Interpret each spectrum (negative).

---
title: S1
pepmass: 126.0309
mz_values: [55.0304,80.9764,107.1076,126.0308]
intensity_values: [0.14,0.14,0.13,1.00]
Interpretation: Likely formula C4H5N3O2 ([M-H]-, ion C4H4N3O2-). It comes off at 3.2 min. Collision energy 40.

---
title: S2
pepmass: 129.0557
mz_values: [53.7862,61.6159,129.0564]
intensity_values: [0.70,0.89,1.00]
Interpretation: Best ion formula, uncertain: C6H9O3-. This scan alone may not settle the call. The spectrum may be mixed. It comes off at 3.2 min. Collision energy 30.

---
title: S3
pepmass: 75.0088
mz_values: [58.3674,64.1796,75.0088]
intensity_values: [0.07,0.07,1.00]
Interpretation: Best ion formula, uncertain: C2H3O3-. May be an in-source fragment. It comes off at 3.2 min. Collision energy 40.

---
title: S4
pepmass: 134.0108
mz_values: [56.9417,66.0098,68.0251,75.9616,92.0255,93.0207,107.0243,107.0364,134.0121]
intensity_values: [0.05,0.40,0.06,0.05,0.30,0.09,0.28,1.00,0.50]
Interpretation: Fragments with one fitting formula: 68.0251 C2H2N3-. No formula scored well. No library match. The spectrum may be mixed. It comes off at 3.2 min. Collision energy 40.

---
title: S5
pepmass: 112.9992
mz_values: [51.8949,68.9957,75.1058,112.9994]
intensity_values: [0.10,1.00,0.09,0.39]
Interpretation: Likely formula C3H2N2O3 ([M-H]-, ion C3HN2O3-). The spectrum may be mixed. It comes off at 3.3 min. Collision energy 40.

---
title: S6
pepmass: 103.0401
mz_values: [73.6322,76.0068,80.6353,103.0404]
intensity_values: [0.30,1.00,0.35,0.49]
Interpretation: Composition C4H7O3-; not identified further. This scan alone may not settle the call. Much of the strong signal is not assigned to this ion. It comes off at 3.3 min. Collision energy 40.

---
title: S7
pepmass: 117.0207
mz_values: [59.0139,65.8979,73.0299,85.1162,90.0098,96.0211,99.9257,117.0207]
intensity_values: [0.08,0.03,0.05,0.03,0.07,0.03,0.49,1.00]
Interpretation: Reads as inorganic or metal-containing ion. This scan alone may not settle the call. Confidence 0.78. The spectrum may be mixed. It comes off at 3.3 min. Collision energy 40.

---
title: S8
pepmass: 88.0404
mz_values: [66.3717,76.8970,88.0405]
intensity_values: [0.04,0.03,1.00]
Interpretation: Best ion formula, uncertain: C3H6NO2-. May be an in-source fragment. It comes off at 3.3 min. Collision energy 40.

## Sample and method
Mass spectrometer: Thermo Orbitrap Exploris 120
Study design: Intestinal epithelial cell-specific TIGAR knockout mice were compared with floxed control mice to test whether accumulation of 6-phosphogluconate and lactate seen in TIGAR-knockout cells is conserved in vivo. Colon tissue from three mice per genotype was analysed by untargeted metabolomics.
Run type: pooled QC
Method: QC scan range m/z 70-160
This injection: chromatography: HILIC; Atlantis Premier BEH Z-HILIC Column (2.1 × 100 mm, 1.7 μm); material: Colon
Project: Untargeted metabolomics of the colon tissues from TIGARf/f mice and TIGARf/fVil1-Cre mice
Accession: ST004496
